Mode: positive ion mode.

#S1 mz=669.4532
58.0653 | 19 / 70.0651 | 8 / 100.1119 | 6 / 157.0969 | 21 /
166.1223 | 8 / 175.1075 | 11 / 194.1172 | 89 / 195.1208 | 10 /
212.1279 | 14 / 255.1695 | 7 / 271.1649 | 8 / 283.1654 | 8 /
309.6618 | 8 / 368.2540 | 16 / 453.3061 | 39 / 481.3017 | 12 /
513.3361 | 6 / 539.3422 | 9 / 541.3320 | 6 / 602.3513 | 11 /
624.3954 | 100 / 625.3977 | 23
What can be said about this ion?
Mass differences fit C2H7N to 624.3954. Small ions: 166.1223 C10H16NO+, 157.0969 C7H13N2O2+, 100.1119 C6H14N+, 70.0651 C4H8N+, 58.0653 C3H8N+. Formula candidates: C33H61N6O8+ 0.23. Elutes at 309 s.

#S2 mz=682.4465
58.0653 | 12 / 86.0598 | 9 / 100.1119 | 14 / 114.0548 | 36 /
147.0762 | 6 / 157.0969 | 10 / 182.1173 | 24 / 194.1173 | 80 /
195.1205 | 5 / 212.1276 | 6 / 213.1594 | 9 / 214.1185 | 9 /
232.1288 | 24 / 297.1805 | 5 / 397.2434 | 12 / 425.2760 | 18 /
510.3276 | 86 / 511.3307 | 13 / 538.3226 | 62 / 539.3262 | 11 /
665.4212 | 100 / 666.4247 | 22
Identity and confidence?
Ion C33H60N7O8+, likely [M+NH4]+ of C33H56N6O8; structure open. Elutes at 309 s.
Annotated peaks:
58.0653 C3H8N+
86.0598 C4H8NO+
100.1119 C6H14N+
114.0548 C5H8NO2+
147.0762 C5H11N2O3+
157.0969 C7H13N2O2+
182.1173 C10H16NO2+
194.1173 C11H16NO2+
212.1276 C11H18NO3+
213.1594 C11H21N2O2+
214.1185 C9H16N3O3+
232.1288 C9H18N3O4+
297.1805 C15H25N2O4+
397.2434 C19H33N4O5+
425.2760 C21H37N4O5+
510.3276 C25H44N5O6+
538.3226 C26H44N5O7+
665.4212 C33H57N6O8+

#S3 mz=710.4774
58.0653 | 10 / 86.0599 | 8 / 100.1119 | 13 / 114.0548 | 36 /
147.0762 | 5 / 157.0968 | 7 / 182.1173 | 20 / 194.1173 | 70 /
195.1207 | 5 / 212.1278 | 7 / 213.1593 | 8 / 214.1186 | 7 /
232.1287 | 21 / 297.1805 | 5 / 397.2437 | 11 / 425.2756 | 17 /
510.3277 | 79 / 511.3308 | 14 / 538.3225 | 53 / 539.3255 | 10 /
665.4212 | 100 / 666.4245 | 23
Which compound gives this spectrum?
Mass differences fit C2H7N to 665.4212. Small ions: 157.0968 C7H13N2O2+, 114.0548 C5H8NO2+, 100.1119 C6H14N+, 86.0599 C4H8NO+, 58.0653 C3H8N+. Elutes at 310 s.

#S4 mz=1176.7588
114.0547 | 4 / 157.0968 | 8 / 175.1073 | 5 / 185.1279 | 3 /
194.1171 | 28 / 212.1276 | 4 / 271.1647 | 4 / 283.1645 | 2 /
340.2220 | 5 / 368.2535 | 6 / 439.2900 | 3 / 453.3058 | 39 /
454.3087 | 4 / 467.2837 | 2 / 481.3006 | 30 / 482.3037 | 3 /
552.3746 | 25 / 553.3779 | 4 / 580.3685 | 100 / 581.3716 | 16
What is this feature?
Composition C58H102N11O14+; not identified further. Another ion of the same compound would help confirm this. Some main peaks are unassigned, so the spectrum may be mixed. Elutes at 311 s.

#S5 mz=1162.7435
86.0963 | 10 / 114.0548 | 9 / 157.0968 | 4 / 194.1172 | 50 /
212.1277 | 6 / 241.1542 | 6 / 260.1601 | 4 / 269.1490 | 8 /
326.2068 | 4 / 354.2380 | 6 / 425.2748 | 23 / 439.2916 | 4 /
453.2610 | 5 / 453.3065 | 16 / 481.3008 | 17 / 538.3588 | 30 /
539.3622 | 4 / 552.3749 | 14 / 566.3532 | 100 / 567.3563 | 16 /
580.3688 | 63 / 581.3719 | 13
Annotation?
Small ions: 114.0548 C5H8NO2+, 86.0963 C5H12N+. Elutes at 311 s.

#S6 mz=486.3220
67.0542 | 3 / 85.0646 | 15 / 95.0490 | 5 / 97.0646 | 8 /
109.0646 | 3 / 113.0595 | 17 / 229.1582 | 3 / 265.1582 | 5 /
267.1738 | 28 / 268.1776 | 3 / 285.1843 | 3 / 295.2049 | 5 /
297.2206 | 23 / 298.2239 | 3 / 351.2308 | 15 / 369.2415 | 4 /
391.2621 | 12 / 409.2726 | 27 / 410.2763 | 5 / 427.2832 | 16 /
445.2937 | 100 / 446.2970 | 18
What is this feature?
Small ions: 113.0595 C6H9O2+, 97.0646 C6H9O+, 95.0490 C6H7O+, 85.0646 C5H9O+. Formula candidates: C29H44NO5+ 0.21. Elutes at 311 s.

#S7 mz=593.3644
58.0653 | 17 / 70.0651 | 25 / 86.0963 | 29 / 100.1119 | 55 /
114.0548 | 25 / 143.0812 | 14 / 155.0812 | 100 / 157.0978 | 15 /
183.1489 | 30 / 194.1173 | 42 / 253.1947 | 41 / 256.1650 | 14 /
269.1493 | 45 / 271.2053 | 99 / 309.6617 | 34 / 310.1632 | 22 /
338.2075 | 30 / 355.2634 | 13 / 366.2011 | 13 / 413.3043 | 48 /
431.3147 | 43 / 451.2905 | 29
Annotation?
Formula candidates: C29H49N6O7+ 0.69. The first would be C29H48N6O7 as [M+H]+. Under C29H49N6O7+: peaks explained: 451.2905 C23H39N4O5+, 366.2011 C18H28N3O5+, 355.2634 C24H35O2+, 338.2075 C17H28N3O4+, 271.2053 C19H27O+, 269.1493 C13H21N2O4+, 256.1650 C12H22N3O3+, 253.1947 C19H25+, 194.1173 C11H16NO2+, 183.1489 C10H19N2O+, 157.0978 C7H13N2O2+, 155.0812 C7H11N2O2+, 143.0812 C6H11N2O2+, 114.0548 C5H8NO2+, 100.1119 C6H14N+, 86.0963 C5H12N+, 70.0651 C4H8N+, 58.0653 C3H8N+. Elutes at 312 s.

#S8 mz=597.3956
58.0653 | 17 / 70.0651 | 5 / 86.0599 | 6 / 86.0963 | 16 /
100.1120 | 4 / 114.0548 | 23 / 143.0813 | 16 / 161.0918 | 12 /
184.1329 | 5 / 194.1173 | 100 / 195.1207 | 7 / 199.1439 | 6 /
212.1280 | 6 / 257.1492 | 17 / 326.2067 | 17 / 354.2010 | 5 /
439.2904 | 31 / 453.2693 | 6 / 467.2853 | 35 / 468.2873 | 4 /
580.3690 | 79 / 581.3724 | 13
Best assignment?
[M+NH4]+ of C29H49N5O7; probably destruxin B2, CC(C)CC1OC(=O)CCNC(=O)C(C)N(C)C(=O)C(C(C)C)N(C)C(=O)C(C(C)C)NC(=O)C2CCCN2C1=O or a near isomer. Class: Peptidomimetics. Elutes at 313 s.
Annotated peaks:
58.0653 C3H8N+
70.0651 C4H8N+
86.0599 C4H8NO+
86.0963 C5H12N+
100.1120 C6H14N+
114.0548 C5H8NO2+
143.0813 C6H11N2O2+
161.0918 C6H13N2O3+
184.1329 C10H18NO2+
194.1173 C11H16NO2+
199.1439 C10H19N2O2+
212.1280 C11H18NO3+
257.1492 C12H21N2O4+
326.2067 C16H28N3O4+
354.2010 C17H28N3O5+
439.2904 C22H39N4O5+
453.2693 C22H37N4O6+
467.2853 C23H39N4O6+
580.3690 C29H50N5O7+

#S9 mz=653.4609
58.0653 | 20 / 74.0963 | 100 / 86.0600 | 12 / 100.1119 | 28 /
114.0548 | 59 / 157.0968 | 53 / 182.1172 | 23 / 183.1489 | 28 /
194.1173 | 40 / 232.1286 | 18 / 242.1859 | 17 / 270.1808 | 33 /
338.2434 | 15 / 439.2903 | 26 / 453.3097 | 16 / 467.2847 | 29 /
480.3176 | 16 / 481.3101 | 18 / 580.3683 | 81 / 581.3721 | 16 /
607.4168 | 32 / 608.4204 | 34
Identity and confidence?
Small ions: 157.0968 C7H13N2O2+, 114.0548 C5H8NO2+, 100.1119 C6H14N+, 86.0600 C4H8NO+, 74.0963 C4H12N+, 58.0653 C3H8N+. Elutes at 313 s.

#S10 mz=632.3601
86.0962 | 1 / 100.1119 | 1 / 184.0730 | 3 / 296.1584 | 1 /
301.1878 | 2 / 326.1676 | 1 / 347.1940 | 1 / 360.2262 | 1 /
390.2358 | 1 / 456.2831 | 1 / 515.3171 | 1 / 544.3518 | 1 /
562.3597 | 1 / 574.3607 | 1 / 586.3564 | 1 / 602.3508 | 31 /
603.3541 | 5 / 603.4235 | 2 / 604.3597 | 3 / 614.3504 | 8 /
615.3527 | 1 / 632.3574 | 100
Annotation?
Mass differences fit H2O to 614.3504, CH2O to 602.3508. Elutes at 314 s.

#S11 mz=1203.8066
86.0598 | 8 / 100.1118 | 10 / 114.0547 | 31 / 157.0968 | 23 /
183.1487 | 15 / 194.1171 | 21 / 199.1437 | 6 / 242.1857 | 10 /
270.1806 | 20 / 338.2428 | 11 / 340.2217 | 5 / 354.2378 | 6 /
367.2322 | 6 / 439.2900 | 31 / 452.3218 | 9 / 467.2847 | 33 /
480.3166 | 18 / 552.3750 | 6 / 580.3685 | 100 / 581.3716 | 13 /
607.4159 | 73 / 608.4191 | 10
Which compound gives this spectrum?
Small ions: 157.0968 C7H13N2O2+, 114.0547 C5H8NO2+, 100.1118 C6H14N+, 86.0598 C4H8NO+. Elutes at 315 s.

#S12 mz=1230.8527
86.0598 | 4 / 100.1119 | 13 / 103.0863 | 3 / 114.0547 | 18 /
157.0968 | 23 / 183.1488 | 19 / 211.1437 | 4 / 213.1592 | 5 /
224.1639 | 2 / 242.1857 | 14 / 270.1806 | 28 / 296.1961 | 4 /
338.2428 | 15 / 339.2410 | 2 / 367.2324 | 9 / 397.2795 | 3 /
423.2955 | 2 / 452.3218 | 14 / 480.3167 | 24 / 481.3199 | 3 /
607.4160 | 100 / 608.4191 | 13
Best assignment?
Ion C62H112N13O12+, likely [2M+NH4]+ of C31H54N6O6; structure open. Another ion of the same compound would help confirm this. Elutes at 315 s.
Annotated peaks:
86.0598 C4H8NO+
100.1119 C6H14N+
114.0547 C5H8NO2+
157.0968 C7H13N2O2+
183.1488 C10H19N2O+
211.1437 C11H19N2O2+
213.1592 C11H21N2O2+
242.1857 C12H24N3O2+
270.1806 C13H24N3O3+
296.1961 C15H26N3O3+
338.2428 C18H32N3O3+

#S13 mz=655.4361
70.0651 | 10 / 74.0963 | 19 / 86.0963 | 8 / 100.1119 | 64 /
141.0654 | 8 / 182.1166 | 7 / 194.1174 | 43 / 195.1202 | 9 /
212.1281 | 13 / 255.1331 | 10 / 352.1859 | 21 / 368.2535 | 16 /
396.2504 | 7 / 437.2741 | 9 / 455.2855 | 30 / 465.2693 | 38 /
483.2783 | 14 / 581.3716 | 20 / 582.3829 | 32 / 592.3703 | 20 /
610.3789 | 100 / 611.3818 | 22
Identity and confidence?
Mass differences fit C2H7N to 610.3789. Small ions: 141.0654 C6H9N2O2+, 100.1119 C6H14N+, 86.0963 C5H12N+, 74.0963 C4H12N+, 70.0651 C4H8N+. Elutes at 318 s.

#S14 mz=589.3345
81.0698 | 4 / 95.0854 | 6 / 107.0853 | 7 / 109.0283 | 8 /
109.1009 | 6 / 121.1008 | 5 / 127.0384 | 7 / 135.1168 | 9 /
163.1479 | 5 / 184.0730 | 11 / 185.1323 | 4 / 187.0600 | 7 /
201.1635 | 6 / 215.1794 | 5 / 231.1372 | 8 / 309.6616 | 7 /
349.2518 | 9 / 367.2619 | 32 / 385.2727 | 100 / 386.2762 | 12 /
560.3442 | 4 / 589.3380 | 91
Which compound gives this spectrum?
Ion C33H49O9+, likely [M+H]+ of C33H48O9; structure open. Elutes at 319 s.
Annotated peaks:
81.0698 C6H9+
95.0854 C7H11+
107.0853 C8H11+
109.0283 C6H5O2+
109.1009 C8H13+
121.1008 C9H13+
127.0384 C6H7O3+
135.1168 C10H15+
163.1479 C12H19+
184.0730 C9H12O4+•
185.1323 C14H17+
187.0600 C8H11O5+
201.1635 C15H21+
215.1794 C16H23+
231.1372 C15H19O2+
349.2518 C25H33O+
367.2619 C25H35O2+
385.2727 C25H37O3+
589.3380 C33H49O9+ precursor

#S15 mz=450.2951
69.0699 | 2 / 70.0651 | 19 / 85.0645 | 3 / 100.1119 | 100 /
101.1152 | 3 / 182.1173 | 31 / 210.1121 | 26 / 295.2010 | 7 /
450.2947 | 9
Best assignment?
Formula candidates: C24H40N3O5+ 0.84. The first would be C24H39N3O5 as [M+H]+. Under C24H40N3O5+: assigned ions: 295.2010 C16H27N2O3+, 210.1121 C11H16NO3+, 182.1173 C10H16NO2+, 100.1119 C6H14N+, 70.0651 C4H8N+. Elutes at 319 s.

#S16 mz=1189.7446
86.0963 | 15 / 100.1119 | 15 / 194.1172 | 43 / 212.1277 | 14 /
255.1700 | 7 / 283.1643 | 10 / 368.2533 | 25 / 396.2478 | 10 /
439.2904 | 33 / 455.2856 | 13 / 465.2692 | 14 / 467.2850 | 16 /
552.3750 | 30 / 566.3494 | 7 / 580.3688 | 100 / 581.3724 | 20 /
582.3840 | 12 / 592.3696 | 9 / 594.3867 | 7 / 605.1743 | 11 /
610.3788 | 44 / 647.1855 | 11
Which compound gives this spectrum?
Small ions: 100.1119 C6H14N+, 86.0963 C5H12N+. Elutes at 319 s.

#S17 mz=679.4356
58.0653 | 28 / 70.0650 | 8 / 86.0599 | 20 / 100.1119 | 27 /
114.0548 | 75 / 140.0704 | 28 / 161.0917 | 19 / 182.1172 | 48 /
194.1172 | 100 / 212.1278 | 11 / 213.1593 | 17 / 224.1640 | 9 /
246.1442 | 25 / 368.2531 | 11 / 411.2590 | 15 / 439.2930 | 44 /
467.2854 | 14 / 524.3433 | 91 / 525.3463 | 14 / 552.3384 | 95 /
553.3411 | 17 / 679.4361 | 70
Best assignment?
Ion C34H59N6O8+, likely [M+H]+ of C34H58N6O8; structure open. Elutes at 321 s.
Annotated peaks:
58.0653 C3H8N+
70.0650 C4H8N+
86.0599 C4H8NO+
100.1119 C6H14N+
114.0548 C5H8NO2+
140.0704 C7H10NO2+
161.0917 C6H13N2O3+
182.1172 C10H16NO2+
194.1172 C11H16NO2+
212.1278 C11H18NO3+
213.1593 C11H21N2O2+
224.1640 C13H22NO2+
246.1442 C10H20N3O4+
368.2531 C19H34N3O4+
411.2590 C20H35N4O5+
467.2854 C23H39N4O6+
524.3433 C26H46N5O6+
552.3384 C27H46N5O7+
679.4361 C34H59N6O8+ precursor

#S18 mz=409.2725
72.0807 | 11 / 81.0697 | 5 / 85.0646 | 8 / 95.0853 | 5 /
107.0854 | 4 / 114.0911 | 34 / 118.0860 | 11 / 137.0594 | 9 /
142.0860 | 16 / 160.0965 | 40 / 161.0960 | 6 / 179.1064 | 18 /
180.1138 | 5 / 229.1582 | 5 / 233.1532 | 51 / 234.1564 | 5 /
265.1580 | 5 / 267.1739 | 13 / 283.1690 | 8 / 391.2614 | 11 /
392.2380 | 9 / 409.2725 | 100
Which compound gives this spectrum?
Ion formula probably C27H37O3+. Another ion of the same compound would help confirm this. Elutes at 321 s.
Annotated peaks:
81.0697 C6H9+
85.0646 C5H9O+
95.0853 C7H11+
107.0854 C8H11+
137.0594 C8H9O2+
161.0960 C11H13O+
179.1064 C11H15O2+
180.1138 C11H16O2+•
229.1582 C16H21O+
233.1532 C15H21O2+
265.1580 C19H21O+
267.1739 C19H23O+
283.1690 C19H23O2+
391.2614 C27H35O2+
409.2725 C27H37O3+ precursor

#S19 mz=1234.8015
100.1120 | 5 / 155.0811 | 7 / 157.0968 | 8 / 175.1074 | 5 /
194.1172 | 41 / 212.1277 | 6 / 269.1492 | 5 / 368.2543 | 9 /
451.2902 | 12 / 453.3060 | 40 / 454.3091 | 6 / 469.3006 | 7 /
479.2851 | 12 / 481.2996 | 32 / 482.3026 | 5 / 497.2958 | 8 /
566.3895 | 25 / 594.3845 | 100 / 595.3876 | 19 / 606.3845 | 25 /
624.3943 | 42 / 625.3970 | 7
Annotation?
Small ions: 157.0968 C7H13N2O2+, 155.0811 C7H11N2O2+. Elutes at 324 s.

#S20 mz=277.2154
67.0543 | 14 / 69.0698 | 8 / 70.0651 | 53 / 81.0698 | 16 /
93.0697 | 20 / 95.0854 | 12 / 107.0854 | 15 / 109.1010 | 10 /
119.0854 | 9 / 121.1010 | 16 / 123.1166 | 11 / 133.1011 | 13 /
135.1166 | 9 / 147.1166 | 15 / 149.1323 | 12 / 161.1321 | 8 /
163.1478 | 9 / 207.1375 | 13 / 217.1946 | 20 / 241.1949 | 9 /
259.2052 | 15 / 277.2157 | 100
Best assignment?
Mass differences fit H2O to 259.2052, 2 H2O to 241.1949, C2H4O2 to 217.1946. Small ions: 163.1478 C12H19+, 161.1321 C12H17+, 149.1323 C11H17+, 147.1166 C11H15+, 135.1166 C10H15+, 133.1011 C10H13+, 123.1166 C9H15+, 121.1010 C9H13+, 119.0854 C9H11+, 109.1010 C8H13+, 107.0854 C8H11+, 95.0854 C7H11+, 93.0697 C7H9+, 81.0698 C6H9+, 70.0651 C4H8N+, 69.0698 C5H9+, 67.0543 C5H7+. Often a marker: 70.0651 (proline immonium); isomers are possible. Elutes at 325 s.

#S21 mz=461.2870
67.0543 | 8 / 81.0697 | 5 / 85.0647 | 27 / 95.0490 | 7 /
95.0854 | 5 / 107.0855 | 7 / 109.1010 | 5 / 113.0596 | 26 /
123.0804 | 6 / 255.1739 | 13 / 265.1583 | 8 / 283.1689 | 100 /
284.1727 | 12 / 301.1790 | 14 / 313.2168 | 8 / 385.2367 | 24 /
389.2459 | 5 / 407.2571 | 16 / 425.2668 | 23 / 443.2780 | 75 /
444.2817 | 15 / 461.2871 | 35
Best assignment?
Ion C27H41O6+, likely [M+H]+ of C27H40O6; structure open. Elutes at 326 s.
Annotated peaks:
67.0543 C5H7+
81.0697 C6H9+
85.0647 C5H9O+
95.0490 C6H7O+
95.0854 C7H11+
107.0855 C8H11+
109.1010 C8H13+
113.0596 C6H9O2+
123.0804 C8H11O+
255.1739 C18H23O+
283.1689 C19H23O2+
301.1790 C19H25O3+
313.2168 C21H29O2+
385.2367 C24H33O4+
389.2459 C27H33O2+
407.2571 C27H35O3+
425.2668 C27H37O4+
443.2780 C27H39O5+
461.2871 C27H41O6+ precursor

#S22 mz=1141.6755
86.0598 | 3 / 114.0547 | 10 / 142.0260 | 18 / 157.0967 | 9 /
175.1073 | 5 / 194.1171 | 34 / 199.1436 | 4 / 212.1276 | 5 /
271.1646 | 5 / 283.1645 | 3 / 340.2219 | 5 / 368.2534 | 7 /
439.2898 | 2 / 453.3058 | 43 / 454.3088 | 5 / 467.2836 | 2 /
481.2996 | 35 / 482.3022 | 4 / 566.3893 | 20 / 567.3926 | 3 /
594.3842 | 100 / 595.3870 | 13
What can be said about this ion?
Small ions: 157.0967 C7H13N2O2+, 114.0547 C5H8NO2+. Elutes at 327 s.

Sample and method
Source: Alternaria
MS platform: Q Exactive
Study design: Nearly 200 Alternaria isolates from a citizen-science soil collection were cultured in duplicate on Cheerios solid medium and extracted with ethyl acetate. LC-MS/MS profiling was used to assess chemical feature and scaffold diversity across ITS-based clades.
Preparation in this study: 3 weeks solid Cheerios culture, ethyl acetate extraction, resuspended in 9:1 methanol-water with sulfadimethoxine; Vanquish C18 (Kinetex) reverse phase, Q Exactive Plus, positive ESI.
Extract: ethyl acetate
Material: fungal culture extract
Time: 3 weeks
Method: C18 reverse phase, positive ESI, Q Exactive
Project: Chemical and Genetic Fungal Diversity
Repository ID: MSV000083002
